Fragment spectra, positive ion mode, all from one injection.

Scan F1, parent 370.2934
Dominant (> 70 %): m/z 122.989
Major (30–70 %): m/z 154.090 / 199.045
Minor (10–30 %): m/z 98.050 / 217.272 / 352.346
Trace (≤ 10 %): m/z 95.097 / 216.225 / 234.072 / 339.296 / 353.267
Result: Best ion formula, uncertain: C21H40NO4+. This scan alone may not settle the call. Much of the strong signal is not assigned to this ion. RT 392 s.

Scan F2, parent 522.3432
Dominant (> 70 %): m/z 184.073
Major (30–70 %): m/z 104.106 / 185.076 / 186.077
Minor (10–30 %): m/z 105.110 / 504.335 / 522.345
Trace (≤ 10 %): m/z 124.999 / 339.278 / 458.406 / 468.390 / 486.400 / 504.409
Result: Probably LPC 18:2, C26H50NO7P, as [M+H]+. What was isolated is the M+2 isotope of that ion. Confidence 0.76. RT 403 s.

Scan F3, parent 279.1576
Dominant (> 70 %): m/z 149.023 [C8H5O3+]
Minor (10–30 %): m/z 95.085 [C7H11+]
Trace (≤ 10 %): m/z 109.101 [C8H13+] / 123.116 [C9H15+] / 137.132 [C10H17+] / 151.148 / 173.132 / 184.072 / 195.136 / 209.152 / 240.099 / 261.219
Result: C16H23O4+; most likely C16H22O4 as [M+H]+. No structure assigned. Confidence 0.95. RT 394 s.
Chance of each structure for C16H22O4 [M+H]+: Dibutyl phthalate, CCCCOC(=O)c1ccccc1C(=O)OCCCC: 30%; Diisobutyl phthalate, CC(C)COC(=O)c1ccccc1C(=O)OCC(C)C: 7%; MEHP, CCCCC(CC)COC(=O)c1ccccc1C(=O)O: 5%; other: 58%

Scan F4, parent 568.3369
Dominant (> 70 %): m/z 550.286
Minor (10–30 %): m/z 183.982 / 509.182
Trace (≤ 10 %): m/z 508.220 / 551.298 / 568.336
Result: The ion is C30H51NO7P+. This scan alone may not settle the call. Much of the strong signal is not assigned to this ion. RT 397 s.

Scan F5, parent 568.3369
Dominant (> 70 %): m/z 184.073 [C5H15NO4P+]
Major (30–70 %): m/z 104.107 [C5H14NO+]
Minor (10–30 %): m/z 508.250 / 509.253 / 568.338 [precursor]
Trace (≤ 10 %): m/z 125.000 / 146.981 / 258.109 / 550.329 [C30H49NO6P+]
Result: Tentatively the lipid LPC 22:6 (C30H50NO7P, [M+H]+). Confidence 0.56. RT 396 s.

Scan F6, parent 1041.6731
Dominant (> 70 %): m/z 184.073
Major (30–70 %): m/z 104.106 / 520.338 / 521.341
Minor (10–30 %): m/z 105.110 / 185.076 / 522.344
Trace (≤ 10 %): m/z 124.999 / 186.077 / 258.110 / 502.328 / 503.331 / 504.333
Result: Best ion formula, uncertain: C52H101N2O14P2+. What was isolated is the M+2 isotope of that ion. Confidence 0.81. RT 410 s.

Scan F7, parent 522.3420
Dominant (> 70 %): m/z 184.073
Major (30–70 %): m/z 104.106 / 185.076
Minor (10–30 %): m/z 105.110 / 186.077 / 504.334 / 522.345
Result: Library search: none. No confident formula. Precursor loses H2O to 504.334. Fragments with one fitting formula: 104.106 C5H14NO+. RT 412 s.

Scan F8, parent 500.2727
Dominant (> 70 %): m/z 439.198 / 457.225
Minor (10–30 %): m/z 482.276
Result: The ion is C23H44NNaO7P+. This scan alone may not settle the call. Much of the strong signal is not assigned to this ion. RT 420 s.

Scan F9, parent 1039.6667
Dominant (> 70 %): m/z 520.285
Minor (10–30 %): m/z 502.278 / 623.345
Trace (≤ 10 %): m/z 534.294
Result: Best ion formula, uncertain: C52H101N2O14P2+. This scan alone may not settle the call. Much of the strong signal is not assigned to this ion. RT 406 s.

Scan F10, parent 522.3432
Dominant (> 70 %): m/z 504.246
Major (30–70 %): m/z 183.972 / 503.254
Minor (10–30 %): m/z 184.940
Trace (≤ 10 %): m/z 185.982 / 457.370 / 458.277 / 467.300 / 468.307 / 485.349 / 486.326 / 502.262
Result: The ion is C26H51NO7P+. What was isolated is the M+2 isotope of that ion. RT 404 s.

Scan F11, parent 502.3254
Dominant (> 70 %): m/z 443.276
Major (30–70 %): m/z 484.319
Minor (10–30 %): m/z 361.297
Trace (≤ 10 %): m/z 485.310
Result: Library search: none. Ranked ion formulas (unconfirmed): C26H49NO6P+, score 0.15. RT 407 s.

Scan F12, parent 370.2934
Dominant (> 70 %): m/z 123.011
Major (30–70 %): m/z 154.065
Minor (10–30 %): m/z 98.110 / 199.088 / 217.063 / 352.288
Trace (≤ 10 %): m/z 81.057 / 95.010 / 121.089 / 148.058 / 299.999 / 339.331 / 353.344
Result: Best ion formula, uncertain: C21H40NO4+. RT 401 s.

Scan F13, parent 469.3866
Dominant (> 70 %): m/z 415.356 [C28H47O2+]
Major (30–70 %): m/z 291.231
Minor (10–30 %): m/z 397.346 [C28H45O+] / 433.366 [C28H49O3+]
Trace (≤ 10 %): m/z 95.085 [C7H11+] / 97.101 [C7H13+] / 107.085 / 109.101 [C8H13+] / 111.116 [C8H15+] / 121.101 [C9H13+] / 123.117 [C9H15+] / 133.101 [C10H13+] / 135.117 [C10H15+] / 137.132 / 147.116 [C11H15+] / 149.132 [C11H17+] / 151.111 [C10H15O+] / 153.127 [C10H17O+] / 161.132 [C12H17+] / 163.148 [C12H19+] / 165.127 [C11H17O+] / 167.143 [C11H19O+] / 169.122 [C10H17O2+] / 175.148 [C13H19+] / 177.163 / 179.142 / 184.072 / 189.163 [C14H21+] / 193.158 / 231.210 / 245.226 [C18H29+] / 263.237 [C18H31O+] / 307.261 / 331.336 [C24H43+] / 349.344 [C24H45O+] / 405.372 [C27H49O2+]
Result: C28H53O5+; most likely C28H52O5 as [M+H]+. No structure assigned. Confidence 0.71. RT 404 s.

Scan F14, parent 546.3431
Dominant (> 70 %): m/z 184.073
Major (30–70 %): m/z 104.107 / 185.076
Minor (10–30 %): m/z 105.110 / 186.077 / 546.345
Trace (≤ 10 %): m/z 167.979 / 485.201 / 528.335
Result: Best ion formula, uncertain: C28H51NO7P+. What was isolated is the M+2 isotope of that ion. Confidence 0.61. RT 401 s.

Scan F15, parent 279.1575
Dominant (> 70 %): m/z 149.023 [C8H5O3+]
Minor (10–30 %): m/z 95.085 [C7H11+] / 109.101 [C8H13+]
Trace (≤ 10 %): m/z 104.106 / 123.116 [C9H15+] / 135.116 / 137.132 [C10H17+] / 149.133 / 151.147 / 173.133 / 184.073 / 191.141 / 195.137 [C12H19O2+] / 209.152 / 223.168 / 240.099 / 261.221
Result: C16H23O4+; most likely C16H22O4 as [M+H]+. No structure assigned. Likely class: Benzene and substituted derivatives. Confidence 0.95. RT 414 s.
Chance of each structure for C16H22O4 [M+H]+: Dibutyl phthalate, CCCCOC(=O)c1ccccc1C(=O)OCCCC: 30%; Diisobutyl phthalate, CC(C)COC(=O)c1ccccc1C(=O)OCC(C)C: 7%; MEHP, CCCCC(CC)COC(=O)c1ccccc1C(=O)O: 5%; other: 58%

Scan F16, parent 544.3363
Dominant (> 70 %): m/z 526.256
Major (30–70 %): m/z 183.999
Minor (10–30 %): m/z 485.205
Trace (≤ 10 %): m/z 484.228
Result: The ion is C28H51NO7P+. This scan alone may not settle the call. Much of the strong signal is not assigned to this ion. RT 409 s.

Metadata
Sample origin: Homo sapiens
MS platform: LTQ Velos ETD
Clinical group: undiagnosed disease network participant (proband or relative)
Material: blood plasma
Method: LC-MS/MS lipidomics positive mode
Study: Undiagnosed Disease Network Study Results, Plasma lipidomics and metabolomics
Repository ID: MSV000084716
